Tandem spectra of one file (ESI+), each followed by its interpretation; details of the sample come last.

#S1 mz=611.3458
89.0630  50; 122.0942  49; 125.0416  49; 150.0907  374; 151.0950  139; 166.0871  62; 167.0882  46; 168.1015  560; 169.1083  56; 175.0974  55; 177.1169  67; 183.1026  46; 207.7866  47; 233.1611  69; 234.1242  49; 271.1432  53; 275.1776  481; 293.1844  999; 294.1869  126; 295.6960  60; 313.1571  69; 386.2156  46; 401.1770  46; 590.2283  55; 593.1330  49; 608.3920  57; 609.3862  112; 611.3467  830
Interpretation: Low-mass fragments fit 169.1083 C7H13N4O+, 168.1015 C9H14NO2+, 150.0907 C9H12NO+. RT 4.2 min.

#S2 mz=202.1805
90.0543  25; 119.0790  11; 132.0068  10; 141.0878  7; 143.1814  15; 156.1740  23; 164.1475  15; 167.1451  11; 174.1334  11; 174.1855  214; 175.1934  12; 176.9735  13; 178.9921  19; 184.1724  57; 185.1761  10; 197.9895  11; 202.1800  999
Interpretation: Ion C11H24NO2+, likely [M+H]+ of C11H23NO2; structure open. A better scan would help confirm this. RT 4.3 min.
Fragment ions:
- 90.0543 = C3H8NO2+
- 156.1740 = C10H22N+ (CH2O2 lost)
- 174.1855 = C10H24NO+ (CO lost)
- 202.1800 = C11H24NO2+ (precursor)
Structure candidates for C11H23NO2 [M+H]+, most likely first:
- CCCCCCCCN(C=O)CCO (in silico), p=16%
- something else, p=84%

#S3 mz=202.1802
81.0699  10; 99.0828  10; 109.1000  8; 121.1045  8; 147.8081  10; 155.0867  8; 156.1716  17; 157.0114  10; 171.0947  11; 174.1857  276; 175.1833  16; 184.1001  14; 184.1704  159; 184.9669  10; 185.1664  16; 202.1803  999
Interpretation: Ion C11H24NO2+, likely [M+H]+ of C11H23NO2; structure open. A better scan would help confirm this. RT 4.4 min.
Fragment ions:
- 174.1857 = C10H24NO+ (CO lost)
- 202.1803 = C11H24NO2+ (precursor)

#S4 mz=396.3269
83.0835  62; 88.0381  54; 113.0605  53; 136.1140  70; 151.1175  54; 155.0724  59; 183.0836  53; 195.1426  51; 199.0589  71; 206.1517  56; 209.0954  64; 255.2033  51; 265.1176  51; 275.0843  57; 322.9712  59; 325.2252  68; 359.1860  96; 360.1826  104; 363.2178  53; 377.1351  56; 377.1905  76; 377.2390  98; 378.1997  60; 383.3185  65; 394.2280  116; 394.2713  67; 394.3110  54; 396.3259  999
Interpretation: Ion formula C27H42NO+; adduct and structure open. A better scan would help confirm this. RT 4.3 min.

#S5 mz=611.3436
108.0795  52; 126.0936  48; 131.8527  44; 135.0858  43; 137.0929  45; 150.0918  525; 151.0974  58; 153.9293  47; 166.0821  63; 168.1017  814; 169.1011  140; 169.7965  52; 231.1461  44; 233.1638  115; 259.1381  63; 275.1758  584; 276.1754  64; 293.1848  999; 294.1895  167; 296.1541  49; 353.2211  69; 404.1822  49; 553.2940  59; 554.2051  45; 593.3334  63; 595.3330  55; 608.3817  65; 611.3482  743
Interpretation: Low-mass fragments fit 169.1011 C13H13+, 168.1017 C9H14NO2+. RT 4.2 min.

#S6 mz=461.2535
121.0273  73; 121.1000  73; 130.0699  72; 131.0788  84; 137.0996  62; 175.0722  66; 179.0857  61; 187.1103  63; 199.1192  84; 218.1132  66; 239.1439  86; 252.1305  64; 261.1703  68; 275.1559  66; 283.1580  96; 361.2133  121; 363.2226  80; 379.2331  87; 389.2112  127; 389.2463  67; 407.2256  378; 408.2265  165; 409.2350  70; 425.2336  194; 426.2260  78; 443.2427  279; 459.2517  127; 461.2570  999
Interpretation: Losses from the precursor: H2O to 443.2427. RT 4.2 min.

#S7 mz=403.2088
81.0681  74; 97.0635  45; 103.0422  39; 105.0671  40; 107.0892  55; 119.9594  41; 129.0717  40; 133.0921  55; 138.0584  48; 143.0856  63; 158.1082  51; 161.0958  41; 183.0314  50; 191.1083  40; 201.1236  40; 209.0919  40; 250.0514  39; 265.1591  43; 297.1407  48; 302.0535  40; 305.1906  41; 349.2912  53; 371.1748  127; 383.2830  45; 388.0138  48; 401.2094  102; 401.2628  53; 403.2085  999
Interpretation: Tentative composition C21H32NaO6+. RT 4.2 min.

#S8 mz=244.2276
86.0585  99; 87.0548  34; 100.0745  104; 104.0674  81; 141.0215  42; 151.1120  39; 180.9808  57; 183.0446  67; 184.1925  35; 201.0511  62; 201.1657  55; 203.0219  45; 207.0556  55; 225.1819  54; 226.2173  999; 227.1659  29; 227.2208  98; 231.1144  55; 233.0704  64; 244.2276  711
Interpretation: Ion formula C14H30NO2+; adduct and structure open. A better scan would help confirm this. RT 4.2 min.

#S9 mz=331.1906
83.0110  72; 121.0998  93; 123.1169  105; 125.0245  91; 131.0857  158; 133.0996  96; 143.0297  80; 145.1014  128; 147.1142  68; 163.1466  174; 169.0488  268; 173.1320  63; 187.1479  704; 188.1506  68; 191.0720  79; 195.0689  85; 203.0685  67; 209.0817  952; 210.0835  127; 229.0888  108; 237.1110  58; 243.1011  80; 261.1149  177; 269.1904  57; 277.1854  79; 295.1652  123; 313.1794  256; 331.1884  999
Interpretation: Ion formula C20H27O4+; adduct and structure open. A better scan would help confirm this. RT 4.2 min.

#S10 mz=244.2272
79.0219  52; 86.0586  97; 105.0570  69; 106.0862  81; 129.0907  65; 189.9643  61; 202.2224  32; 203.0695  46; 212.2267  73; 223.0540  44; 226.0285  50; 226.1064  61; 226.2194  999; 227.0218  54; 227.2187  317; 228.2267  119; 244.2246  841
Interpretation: Low-mass fragments fit 129.0907 C7H13O2+, 106.0862 C4H12NO2+. RT 4.2 min.

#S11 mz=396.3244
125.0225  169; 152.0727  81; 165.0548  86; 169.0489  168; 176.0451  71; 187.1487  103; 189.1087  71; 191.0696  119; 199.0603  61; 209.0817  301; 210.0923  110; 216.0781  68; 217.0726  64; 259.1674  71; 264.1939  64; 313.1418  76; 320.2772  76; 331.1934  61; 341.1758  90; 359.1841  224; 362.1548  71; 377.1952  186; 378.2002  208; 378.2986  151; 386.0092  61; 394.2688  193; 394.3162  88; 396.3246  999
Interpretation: Low-mass fragments fit 169.0489 C8H9O4+, 125.0225 C6H5O3+. RT 4.3 min.

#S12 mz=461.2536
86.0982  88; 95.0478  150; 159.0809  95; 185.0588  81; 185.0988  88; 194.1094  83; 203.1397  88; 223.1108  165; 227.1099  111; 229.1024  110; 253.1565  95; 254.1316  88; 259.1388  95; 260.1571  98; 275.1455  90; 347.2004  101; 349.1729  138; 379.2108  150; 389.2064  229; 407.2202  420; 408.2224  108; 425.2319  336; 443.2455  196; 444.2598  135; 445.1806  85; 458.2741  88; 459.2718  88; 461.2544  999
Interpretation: Losses from the precursor: 2 H2O to 425.2319, 3 H2O to 407.2202. RT 4.2 min.

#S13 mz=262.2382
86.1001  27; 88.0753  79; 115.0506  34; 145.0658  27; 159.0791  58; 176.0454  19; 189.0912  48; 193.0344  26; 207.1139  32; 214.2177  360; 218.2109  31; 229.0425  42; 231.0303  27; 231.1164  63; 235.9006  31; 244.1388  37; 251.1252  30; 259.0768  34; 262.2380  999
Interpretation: Tentative composition C14H32NO3+. A better scan would help confirm this. RT 4.2 min.

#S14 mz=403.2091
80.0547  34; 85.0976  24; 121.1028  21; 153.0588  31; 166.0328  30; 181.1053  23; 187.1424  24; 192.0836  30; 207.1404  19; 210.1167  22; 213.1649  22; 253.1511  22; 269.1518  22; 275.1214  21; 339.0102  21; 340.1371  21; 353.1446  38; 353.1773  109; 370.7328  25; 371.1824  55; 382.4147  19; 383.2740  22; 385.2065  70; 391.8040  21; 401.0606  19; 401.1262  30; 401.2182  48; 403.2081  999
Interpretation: Tentative composition C21H32NaO6+. RT 4.2 min.

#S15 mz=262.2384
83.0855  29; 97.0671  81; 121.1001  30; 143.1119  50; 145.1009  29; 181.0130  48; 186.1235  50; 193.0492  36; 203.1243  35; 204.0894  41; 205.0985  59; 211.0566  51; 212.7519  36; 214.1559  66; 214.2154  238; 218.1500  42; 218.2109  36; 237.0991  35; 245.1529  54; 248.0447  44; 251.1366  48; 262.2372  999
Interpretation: Tentative composition C14H32NO3+. A better scan would help confirm this. RT 4.2 min.

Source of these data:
Species: Homo sapiens
Mass spectrometer: maXis
Study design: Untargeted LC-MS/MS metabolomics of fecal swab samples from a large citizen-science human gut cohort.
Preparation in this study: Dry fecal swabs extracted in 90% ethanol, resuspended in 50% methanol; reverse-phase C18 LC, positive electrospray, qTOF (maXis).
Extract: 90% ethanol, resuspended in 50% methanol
Material: feces
Study: AmericanGut3K dataset
